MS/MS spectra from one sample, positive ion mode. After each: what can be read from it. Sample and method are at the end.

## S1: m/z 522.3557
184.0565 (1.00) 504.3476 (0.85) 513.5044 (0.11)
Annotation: Ion formula probably C26H53NO7P+. tR 7.5 min.

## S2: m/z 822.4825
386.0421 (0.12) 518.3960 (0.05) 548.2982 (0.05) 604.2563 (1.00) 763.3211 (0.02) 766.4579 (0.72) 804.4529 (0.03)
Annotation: Ion formula probably C48H69KN3O6+. This ion alone may not settle the call. tR 14.2 min.

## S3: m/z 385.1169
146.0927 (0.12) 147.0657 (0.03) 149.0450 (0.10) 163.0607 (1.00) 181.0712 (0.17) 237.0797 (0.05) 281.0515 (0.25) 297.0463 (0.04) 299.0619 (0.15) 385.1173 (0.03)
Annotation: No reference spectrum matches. No formula scored well. Fragments with one fitting formula: 163.0607 C6H11O5+, 149.0450 C5H9O5+, 146.0927 C5H12N3O2+. Possible markers: 163.0607 (hexose oxonium). tR 10.0 min.

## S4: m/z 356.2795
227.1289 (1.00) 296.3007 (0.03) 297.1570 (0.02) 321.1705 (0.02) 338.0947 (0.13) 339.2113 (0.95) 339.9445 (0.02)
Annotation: Ion formula probably C20H38NO4+. tR 3.8 min.

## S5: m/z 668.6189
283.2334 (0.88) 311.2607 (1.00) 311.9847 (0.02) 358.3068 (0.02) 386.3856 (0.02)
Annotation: Ion formula probably C41H82NO5+. Likely class: Glycerolipids. Estimated probability 0.86. tR 23.6 min.
Peak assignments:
- 311.2607: C22H33N+•

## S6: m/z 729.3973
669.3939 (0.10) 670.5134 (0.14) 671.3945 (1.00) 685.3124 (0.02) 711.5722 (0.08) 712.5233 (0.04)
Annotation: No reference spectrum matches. No formula scored well. tR 8.8 min.

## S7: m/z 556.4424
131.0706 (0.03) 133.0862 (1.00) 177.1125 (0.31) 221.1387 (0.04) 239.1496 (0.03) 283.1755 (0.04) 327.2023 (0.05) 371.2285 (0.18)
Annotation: [M+NH4]+ of C28H58O9; a weak lead is Octaethylene glycol monododecyl ether, CCCCCCCCCCCCOCCOCCOCCOCCOCCOCCOCCOCCO or something close to it. Likely class: Organooxygen compounds. Estimated probability 0.68. tR 6.9 min.
Structure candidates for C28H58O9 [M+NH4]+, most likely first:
- Octaethylene glycol monododecyl ether, CCCCCCCCCCCCOCCOCCOCCOCCOCCOCCOCCOCCO 68%
- something else 32%
Peak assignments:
- 133.0862: C6H13O3+
- 177.1125: C8H17O4+
- 327.2023: C14H31O8+
- 371.2285: C16H35O9+

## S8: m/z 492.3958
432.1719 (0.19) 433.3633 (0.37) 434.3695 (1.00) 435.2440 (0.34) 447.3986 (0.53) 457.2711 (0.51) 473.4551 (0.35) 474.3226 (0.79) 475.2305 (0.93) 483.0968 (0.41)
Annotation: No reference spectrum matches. No formula scored well. tR 8.3 min.

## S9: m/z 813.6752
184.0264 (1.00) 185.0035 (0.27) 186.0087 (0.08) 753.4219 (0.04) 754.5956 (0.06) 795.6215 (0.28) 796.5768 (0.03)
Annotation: Ion formula probably C47H92N2O6P+. The selected precursor is its M+2 isotope peak. tR 22.1 min.

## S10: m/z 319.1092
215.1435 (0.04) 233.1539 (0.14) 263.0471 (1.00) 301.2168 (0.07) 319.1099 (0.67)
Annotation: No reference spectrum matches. Formula candidates: C17H20O4P+ (score 0.48, explains 55%). Mass differences fit C4H8 to 263.0471. tR 5.8 min.

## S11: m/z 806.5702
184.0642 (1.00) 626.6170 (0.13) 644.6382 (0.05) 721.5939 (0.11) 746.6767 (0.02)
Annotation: Ion formula probably C46H81NO8P+. Estimated probability 0.68. tR 17.9 min.

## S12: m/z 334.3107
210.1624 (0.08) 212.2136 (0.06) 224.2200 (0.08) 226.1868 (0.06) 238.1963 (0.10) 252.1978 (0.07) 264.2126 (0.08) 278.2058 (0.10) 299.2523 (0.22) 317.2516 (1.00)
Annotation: Ion formula C22H40NO+; adduct and structure open. This scan alone may not settle the call. Much of the strong signal is not assigned to this ion. tR 10.5 min.

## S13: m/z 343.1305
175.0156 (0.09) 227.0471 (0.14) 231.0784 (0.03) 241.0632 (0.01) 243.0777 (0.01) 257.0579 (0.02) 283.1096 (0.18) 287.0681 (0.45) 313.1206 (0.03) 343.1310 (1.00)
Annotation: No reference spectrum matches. Formula candidates: C16H24O6P+ (score 0.70, explains 100%); C21H20NaO3+ (score 0.24, explains 100%). The first would be C16H23O6P as [M+H]+. Under C16H24O6P+: fragments: 313.1206 C15H22O5P+, 287.0681 C12H16O6P+, 283.1096 C14H20O4P+, 257.0579 C11H14O5P+, 231.0784 C10H16O4P+, 227.0471 C10H12O4P+, 175.0156 C6H8O4P+. Mass differences fit C4H8 to 287.0681, C2H4O2 to 283.1096. tR 5.3 min.

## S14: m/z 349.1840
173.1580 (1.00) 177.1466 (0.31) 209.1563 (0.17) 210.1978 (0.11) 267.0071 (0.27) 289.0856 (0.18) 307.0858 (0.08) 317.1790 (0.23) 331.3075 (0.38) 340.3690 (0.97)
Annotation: Ion formula probably C14H30NaO8+. This ion alone may not settle the call. tR 2.5 min.

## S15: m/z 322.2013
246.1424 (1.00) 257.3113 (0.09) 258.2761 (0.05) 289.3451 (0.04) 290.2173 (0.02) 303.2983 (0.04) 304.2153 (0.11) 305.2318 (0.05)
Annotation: Ion formula probably C18H28NO4+. Much of the strong signal is not assigned to this ion. tR 3.3 min.

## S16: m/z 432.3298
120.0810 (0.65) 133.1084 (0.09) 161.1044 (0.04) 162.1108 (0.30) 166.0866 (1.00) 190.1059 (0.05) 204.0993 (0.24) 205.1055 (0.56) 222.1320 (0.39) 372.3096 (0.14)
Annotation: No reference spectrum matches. No formula scored well. Mass differences fit C2H4O2 to 372.3096. Fragments with one fitting formula: 166.0866 C9H12NO2+, 120.0810 C8H10N+. Possible markers: 120.0810 (phenylalanine immonium). tR 8.4 min.

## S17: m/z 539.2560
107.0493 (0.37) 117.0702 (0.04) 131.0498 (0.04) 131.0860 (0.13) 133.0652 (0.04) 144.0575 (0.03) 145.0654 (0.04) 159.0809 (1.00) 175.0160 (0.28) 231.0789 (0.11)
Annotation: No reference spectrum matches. Formula candidates: C31H40O6P+ (score 0.49, explains 98%). Fragments with one fitting formula: 131.0860 C10H11+, 107.0493 C7H7O+. tR 8.7 min.

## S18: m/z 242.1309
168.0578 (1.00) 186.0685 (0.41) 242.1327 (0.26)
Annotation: [M+H]+ of C13H20ClNO, probably threo-Dihydrobupropion, CC(NC(C)(C)C)C(O)c1cccc(Cl)c1. Likely class: Benzene and substituted derivatives. Estimated probability 0.78. tR 3.4 min.
Structure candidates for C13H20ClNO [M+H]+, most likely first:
- threo-Dihydrobupropion, CC(NC(C)(C)C)C(O)c1cccc(Cl)c1 78%
- something else 22%
Peak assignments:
- 168.0578: C9H11ClN+ (C4H10O lost)
- 186.0685: C9H13ClNO+ (piece *NC(C)C(O)c1cccc(Cl)c1)
- 242.1327: C13H21ClNO+ precursor

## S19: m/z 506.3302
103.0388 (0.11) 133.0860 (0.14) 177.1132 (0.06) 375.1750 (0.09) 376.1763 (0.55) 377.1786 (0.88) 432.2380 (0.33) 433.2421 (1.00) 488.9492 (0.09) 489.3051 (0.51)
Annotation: Ion formula probably C29H47NO4P+. The selected precursor is its M+2 isotope peak. tR 6.1 min.

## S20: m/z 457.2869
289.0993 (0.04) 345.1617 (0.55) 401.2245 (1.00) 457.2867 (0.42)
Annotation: C28H42O3P+; most likely C28H41O3P as [M+H]+. No structure assigned. Estimated probability 0.71. tR 12.3 min.
Structure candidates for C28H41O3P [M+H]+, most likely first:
- CC(C)(C)c1cc(C(C)(C)C)c2op(O)oc3c(C(C)(C)C)cc(C(C)(C)C)cc3c2c1 27%
- something else 73%
Peak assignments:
- 345.1617: C20H26O3P+
- 401.2245: C24H34O3P+ (C4H8 lost)
- 457.2867: C28H42O3P+ precursor

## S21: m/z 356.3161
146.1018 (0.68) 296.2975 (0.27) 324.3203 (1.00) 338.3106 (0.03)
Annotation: Ion formula probably C21H42NO3+. Much of the strong signal is not assigned to this ion. tR 9.5 min.

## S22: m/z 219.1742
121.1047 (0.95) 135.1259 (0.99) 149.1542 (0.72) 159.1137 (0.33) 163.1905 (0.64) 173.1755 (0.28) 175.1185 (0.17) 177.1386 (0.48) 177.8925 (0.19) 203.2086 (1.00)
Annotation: Ion formula probably C15H23O+. This scan alone may not settle the call. tR 8.2 min.

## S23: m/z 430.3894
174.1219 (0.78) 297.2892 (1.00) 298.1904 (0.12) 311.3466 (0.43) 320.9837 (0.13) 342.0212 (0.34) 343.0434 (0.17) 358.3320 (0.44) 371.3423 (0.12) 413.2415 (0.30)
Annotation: Ion formula C25H52NO4+; adduct and structure open. This scan alone may not settle the call. tR 12.7 min.

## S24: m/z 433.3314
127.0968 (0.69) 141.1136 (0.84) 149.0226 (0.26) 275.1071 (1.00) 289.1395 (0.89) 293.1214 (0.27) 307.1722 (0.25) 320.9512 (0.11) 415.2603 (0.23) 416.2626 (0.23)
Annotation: Ion formula probably C27H45O4+. This scan alone may not settle the call. Much of the strong signal is not assigned to this ion. tR 17.7 min.

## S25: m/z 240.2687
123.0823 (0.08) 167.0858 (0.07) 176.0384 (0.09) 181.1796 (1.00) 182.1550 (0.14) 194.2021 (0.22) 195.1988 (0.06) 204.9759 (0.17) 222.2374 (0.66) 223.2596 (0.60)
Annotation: Ion formula C16H34N+; adduct and structure open. This scan alone may not settle the call. tR 9.9 min.

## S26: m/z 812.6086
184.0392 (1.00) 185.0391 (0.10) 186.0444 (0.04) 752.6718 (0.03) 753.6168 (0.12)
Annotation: Probably PC 38:4, C46H84NO8P, as [M+H]+. The selected precursor is its M+2 isotope peak. Estimated probability 0.72. tR 20.7 min.

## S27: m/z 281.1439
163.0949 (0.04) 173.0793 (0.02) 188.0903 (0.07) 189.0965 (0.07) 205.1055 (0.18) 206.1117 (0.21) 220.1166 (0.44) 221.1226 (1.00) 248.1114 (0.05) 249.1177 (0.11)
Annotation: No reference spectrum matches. No formula scored well. Mass differences fit CH4O to 249.1177, C2H4O2 to 221.1226, C2H5NO2 to 206.1117. tR 3.0 min.

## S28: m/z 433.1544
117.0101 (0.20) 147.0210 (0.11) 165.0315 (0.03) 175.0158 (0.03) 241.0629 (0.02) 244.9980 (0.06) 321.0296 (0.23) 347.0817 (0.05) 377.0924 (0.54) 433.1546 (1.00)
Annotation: Ion formula probably C19H31O7P2+. Estimated probability 0.54. tR 4.3 min.
Structure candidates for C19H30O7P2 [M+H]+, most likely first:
- CC(C)(C)c1ccc(OP2(=O)OCC3(COP(=O)(O)C3)CO2)c(C(C)(C)C)c1 (in silico) 16%
- something else 84%
Peak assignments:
- 147.0210: C5H8O3P+
- 165.0315: C5H10O4P+
- 175.0158: C6H8O4P+
- 244.9980: C5H11O7P2+
- 321.0296: C11H15O7P2+
- 347.0817: C14H21O6P2+ (C5H10O lost)
- 377.0924: C15H23O7P2+ (C4H8 lost)
- 433.1546: C19H31O7P2+ precursor

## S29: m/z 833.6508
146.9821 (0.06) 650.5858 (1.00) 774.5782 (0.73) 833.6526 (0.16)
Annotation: Probably SM 42:3;O2, C47H91N2O6P, as [M+Na]+. Estimated probability 0.84. tR 22.1 min.
Peak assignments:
- 146.9821: C2H5NaO4P+
- 774.5782: C44H82NNaO6P+ (C3H9N lost)
- 833.6526: C47H91N2NaO6P+ precursor

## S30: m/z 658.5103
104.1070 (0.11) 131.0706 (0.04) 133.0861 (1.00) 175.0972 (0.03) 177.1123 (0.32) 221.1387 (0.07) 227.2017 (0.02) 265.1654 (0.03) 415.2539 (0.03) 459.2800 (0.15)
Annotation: C33H72NO11+; most likely C33H68O11 as [M+NH4]+. No structure assigned. Estimated probability 0.87. tR 7.4 min.
Structure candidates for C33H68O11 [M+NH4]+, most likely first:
- CCCCCCCCCCCC(C)OCCOCCOCCOCCOCCOCCOCCOCCOCCOCCO 13%
- C13-Alcohol-10-ethoxylate, CCCCCCCCCCCCCOCCOCCOCCOCCOCCOCCOCCOCCOCCOCCO 11%
- something else 76%
Peak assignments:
- 133.0861: C6H13O3+
- 177.1123: C8H17O4+
- 221.1387: C10H21O5+
- 459.2800: C20H43O11+

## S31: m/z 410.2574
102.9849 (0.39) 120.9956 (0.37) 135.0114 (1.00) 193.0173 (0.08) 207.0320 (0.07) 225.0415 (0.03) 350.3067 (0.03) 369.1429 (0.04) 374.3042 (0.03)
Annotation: Ion formula probably C19H40NO6S+. Estimated probability 0.66. tR 7.4 min.
Structure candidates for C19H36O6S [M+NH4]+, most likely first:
- CCCCCCCCCCCCOC(=O)CCS(=O)(=O)CCC(=O)OC (in silico) 15%
- something else 85%
Peak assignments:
- 102.9849: C3H3O2S+
- 120.9956: C3H5O3S+
- 135.0114: C4H7O3S+
- 193.0173: C6H9O5S+
- 207.0320: C7H11O5S+

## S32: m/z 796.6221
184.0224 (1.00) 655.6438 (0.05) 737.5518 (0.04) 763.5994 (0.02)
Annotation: Ion formula probably C46H87NO7P+. tR 21.7 min.

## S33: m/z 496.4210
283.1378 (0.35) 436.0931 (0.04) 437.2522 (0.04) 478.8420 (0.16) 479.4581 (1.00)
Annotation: Ion formula C26H58NO7+; adduct and structure open. This scan alone may not settle the call. Much of the strong signal is not assigned to this ion. tR 8.7 min.

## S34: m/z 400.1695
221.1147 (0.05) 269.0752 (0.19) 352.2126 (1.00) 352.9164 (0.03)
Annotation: Ion formula probably C21H26N3O3S+. This scan alone may not settle the call. tR 2.9 min.

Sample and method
Acquired on: LTQ Velos ETD
Preparation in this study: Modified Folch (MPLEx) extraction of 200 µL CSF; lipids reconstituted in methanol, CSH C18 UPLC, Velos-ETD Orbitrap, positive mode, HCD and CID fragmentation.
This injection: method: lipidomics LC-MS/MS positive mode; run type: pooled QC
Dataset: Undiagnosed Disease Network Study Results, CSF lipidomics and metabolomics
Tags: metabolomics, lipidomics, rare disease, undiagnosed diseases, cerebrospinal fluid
